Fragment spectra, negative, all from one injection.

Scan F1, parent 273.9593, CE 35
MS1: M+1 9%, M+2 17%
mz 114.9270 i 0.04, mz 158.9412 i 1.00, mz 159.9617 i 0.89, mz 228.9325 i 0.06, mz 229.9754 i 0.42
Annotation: Reads as inorganic or metal-containing ion. It comes off at 598 s.

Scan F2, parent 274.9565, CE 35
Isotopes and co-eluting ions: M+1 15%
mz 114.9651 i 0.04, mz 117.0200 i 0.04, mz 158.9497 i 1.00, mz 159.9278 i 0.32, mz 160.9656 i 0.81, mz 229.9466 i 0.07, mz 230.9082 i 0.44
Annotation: Reads as inorganic or metal-containing ion. It comes off at 597 s.

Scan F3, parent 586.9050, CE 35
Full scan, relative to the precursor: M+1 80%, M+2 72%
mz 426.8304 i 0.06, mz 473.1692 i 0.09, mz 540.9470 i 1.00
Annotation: Reads as inorganic or metal-containing ion. It comes off at 600 s.

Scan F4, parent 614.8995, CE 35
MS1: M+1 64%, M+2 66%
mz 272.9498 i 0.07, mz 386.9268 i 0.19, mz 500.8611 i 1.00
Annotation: Reads as inorganic or metal-containing ion. It comes off at 572 s.

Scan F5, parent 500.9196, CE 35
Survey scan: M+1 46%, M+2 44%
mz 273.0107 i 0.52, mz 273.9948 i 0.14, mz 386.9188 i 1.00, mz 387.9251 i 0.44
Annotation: Reads as inorganic or metal-containing ion. It comes off at 595 s.

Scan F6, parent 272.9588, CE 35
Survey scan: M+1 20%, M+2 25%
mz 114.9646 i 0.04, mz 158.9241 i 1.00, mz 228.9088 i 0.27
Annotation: Reads as inorganic or metal-containing ion. It comes off at 594 s.

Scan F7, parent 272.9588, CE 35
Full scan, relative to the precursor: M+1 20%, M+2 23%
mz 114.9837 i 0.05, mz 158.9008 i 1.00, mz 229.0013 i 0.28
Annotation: Reads as inorganic or metal-containing ion. It comes off at 592 s.

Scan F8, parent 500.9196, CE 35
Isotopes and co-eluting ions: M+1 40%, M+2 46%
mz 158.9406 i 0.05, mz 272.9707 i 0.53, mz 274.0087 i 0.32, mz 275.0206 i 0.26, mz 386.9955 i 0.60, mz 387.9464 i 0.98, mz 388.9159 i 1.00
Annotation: Reads as inorganic or metal-containing ion. A better scan would help confirm this. It comes off at 598 s.

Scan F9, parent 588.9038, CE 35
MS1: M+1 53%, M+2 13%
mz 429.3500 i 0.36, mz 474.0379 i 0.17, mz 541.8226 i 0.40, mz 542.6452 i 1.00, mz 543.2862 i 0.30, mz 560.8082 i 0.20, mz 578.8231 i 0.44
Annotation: Reads as inorganic or metal-containing ion. It comes off at 600 s.

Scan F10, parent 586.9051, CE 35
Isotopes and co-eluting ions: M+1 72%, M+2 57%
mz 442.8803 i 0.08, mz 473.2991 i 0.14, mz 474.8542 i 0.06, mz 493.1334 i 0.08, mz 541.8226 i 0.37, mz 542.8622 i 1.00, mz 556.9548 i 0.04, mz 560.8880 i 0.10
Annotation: Reads as inorganic or metal-containing ion. It comes off at 599 s.

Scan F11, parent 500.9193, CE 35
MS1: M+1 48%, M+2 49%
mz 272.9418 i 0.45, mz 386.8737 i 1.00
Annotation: Reads as inorganic or metal-containing ion. A better scan would help confirm this. It comes off at 591 s.

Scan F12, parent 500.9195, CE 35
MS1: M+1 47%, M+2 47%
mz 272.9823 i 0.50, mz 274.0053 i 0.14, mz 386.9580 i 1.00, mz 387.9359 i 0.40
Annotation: Reads as inorganic or metal-containing ion. It comes off at 597 s.

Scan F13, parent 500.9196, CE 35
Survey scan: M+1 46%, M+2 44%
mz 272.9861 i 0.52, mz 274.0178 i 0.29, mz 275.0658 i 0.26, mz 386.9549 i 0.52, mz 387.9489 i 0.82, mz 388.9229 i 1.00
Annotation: Reads as inorganic or metal-containing ion. It comes off at 595 s.

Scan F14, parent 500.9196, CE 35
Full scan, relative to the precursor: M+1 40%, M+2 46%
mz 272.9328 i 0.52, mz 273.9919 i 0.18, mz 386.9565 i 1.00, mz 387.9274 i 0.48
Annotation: Reads as inorganic or metal-containing ion. It comes off at 598 s.

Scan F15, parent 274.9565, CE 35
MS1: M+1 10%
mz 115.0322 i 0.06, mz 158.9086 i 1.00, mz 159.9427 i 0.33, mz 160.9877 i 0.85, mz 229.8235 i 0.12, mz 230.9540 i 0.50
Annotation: Reads as inorganic or metal-containing ion. It comes off at 596 s.

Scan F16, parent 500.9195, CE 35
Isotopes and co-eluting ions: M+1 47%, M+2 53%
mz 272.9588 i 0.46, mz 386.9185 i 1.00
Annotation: Reads as inorganic or metal-containing ion. A better scan would help confirm this. It comes off at 592 s.

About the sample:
Listed for the study as a whole: Petroselinum crispum, blank sample
Instrument: LTQ-FT (Thermo Fisher Scientific)
Run details: organism: Petroselinum crispum; tissue: root; cultivar: Paramount
Project: LC-MS analysis of parsley
